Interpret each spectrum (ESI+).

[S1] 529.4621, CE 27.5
57.0704	533	C4H9+
71.0858	311	C5H11+
85.1015	189	C6H13+
149.0602	136	C9H9O2+
161.0966	263	C11H13O+
163.1121	100	C11H15O+
165.0551	105	C9H9O3+
183.1175	137	C14H15+
201.1281	183	C14H17O+
203.1075	132	C13H15O2+
217.1594	294	C15H21O+
219.1749	757	C15H23O+
231.1745	153	C16H23O+
233.1905	120	C16H25O+
235.1699	999	C15H23O2+
259.1700	351	C17H23O2+
487.4528	330	C33H59O2+ (loss of C2H2O)
529.4621	212	precursor
-> Tentative composition C35H61O3+. Confidence 0.69. Retention 15.4 min.
Possible structures (probability): CCCCCCCCCCCCCCCCCCOC(=O)CC(O)c1cc(C(C)(C)C)c(O)c(C(C)(C)C)c1 as [M+H-H2O]+ (0.30); CCCCCCCCCCCCCCCCCCOC(=O)C=Cc1cc(C(C)(C)C)c(O)c(C(C)(C)C)c1 as [M+H]+ (0.12); other (0.58)

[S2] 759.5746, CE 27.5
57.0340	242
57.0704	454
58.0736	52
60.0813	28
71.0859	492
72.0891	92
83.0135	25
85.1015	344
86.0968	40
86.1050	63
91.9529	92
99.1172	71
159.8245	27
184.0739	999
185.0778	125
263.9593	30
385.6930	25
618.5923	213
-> Probably PC 34:2, C42H80NO8P, as [M+H]+. The selected precursor is its M+1 isotope peak. Confidence 0.84. The spectrum may be mixed. Retention 15.4 min.

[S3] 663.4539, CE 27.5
91.9512	356
129.9838	94
162.0349	97
342.7020	89
345.4147	92
350.2498	91
439.2026	337	C26H32O4P+
495.2657	999	C30H40O4P+ (loss of C12H24)
530.5909	112
551.3304	440	C34H48O4P+ (loss of C8H16)
-> Tentatively Tris(2,4-di-tert-butylphenyl)phosphate, CC(C)(C)c1ccc(OP(=O)(Oc2ccc(C(C)(C)C)cc2C(C)(C)C)Oc2ccc(C(C)(C)C)cc2C(C)(C)C)c(C(C)(C)C)c1 (C42H63O4P, [M+H]+). A better scan would help confirm this. Confidence 0.64. Retention 15.2 min.
Possible structures for C42H63O4P [M+H]+ (probability): Tris(2,4-di-tert-butylphenyl)phosphate, CC(C)(C)c1ccc(OP(=O)(Oc2ccc(C(C)(C)C)cc2C(C)(C)C)Oc2ccc(C(C)(C)C)cc2C(C)(C)C)c(C(C)(C)C)c1 (0.64); tris(3,5-ditert-butylphenyl) phosphate, CC(C)(C)c1cc(OP(=O)(Oc2cc(C(C)(C)C)cc(C(C)(C)C)c2)Oc2cc(C(C)(C)C)cc(C(C)(C)C)c2)cc(C(C)(C)C)c1 (0.06); other (0.30)

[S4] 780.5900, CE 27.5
57.0339	299	C3H5O+
57.0704	545	C4H9+
71.0859	629	C5H11+
85.1015	369	C6H13+
86.0968	207	C5H12N+
91.9497	421
99.1176	135	C7H15+
120.9666	467
145.9982	164	C2H6NNaO3P+
146.9822	457	C2H5NaO4P+
164.0090	999	C2H8NNaO4P+
184.0741	319
191.0164	107
247.1917	106	C13H27O4+
597.4848	138
617.5860	452
639.5667	297
737.5414	467
-> Tentative composition C43H84NNaO7P+. Confidence 0.76. Retention 15.4 min.

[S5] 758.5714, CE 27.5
57.0340	169	C3H5O+
57.0704	329	C4H9+
71.0858	427	C5H11+
81.0703	14
85.1014	282	C6H13+
86.0967	28
91.9496	32
95.0860	13
99.1173	53	C7H15+
113.1330	33
125.0000	14
127.1493	14
155.1800	13
184.0739	999	C5H15NO4P+
306.2799	39
550.2768	12
617.4971	15
617.5887	181	C41H77O3+ (loss of CH4NO5P)
-> Tentative composition C42H81NO8P+. Confidence 0.54. The spectrum may be mixed. Retention 15.4 min.

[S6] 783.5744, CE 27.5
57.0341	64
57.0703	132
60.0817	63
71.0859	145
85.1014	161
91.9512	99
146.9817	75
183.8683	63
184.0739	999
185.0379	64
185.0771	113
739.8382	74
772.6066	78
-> Probably PC 36:4, C44H80NO8P, as [M+H]+. The selected precursor is its M+1 isotope peak. Confidence 0.86. The spectrum may be mixed. Retention 15.4 min.

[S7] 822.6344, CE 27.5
57.0340	206	C3H5O+
57.0704	257	C4H9+
71.0858	354	C5H11+
85.1015	245	C6H13+
86.0966	570	C5H12N+
91.9481	153
91.9541	277
95.9405	120
120.1142	118
146.9821	999	C2H5NaO4P+
184.0743	605
219.9709	118
237.0529	108
548.7880	115
617.5869	270
639.5744	367
763.5714	580
822.6323	285	precursor
-> Tentatively the lipid PC O-38:2 (C46H90NO7P, [M+Na]+). Confidence 0.65. Retention 15.4 min.

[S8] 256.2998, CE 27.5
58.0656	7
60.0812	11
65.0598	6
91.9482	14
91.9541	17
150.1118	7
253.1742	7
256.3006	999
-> The ion is C17H38N+. Retention 15.4 min.

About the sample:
Organism: Mus musculus
Mass spectrometer: Thermo Q Exactive Orbitrap
Study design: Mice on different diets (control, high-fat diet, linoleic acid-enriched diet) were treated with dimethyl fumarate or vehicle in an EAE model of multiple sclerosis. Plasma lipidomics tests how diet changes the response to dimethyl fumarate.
Material: blood plasma
Medium: control diet
Treatment: dimethyl fumarate
Run details: sample source: Plasma; chromatography: Reversed phase; Thermo Acclaim C30 (150 x 2.1mm,3um)
Title: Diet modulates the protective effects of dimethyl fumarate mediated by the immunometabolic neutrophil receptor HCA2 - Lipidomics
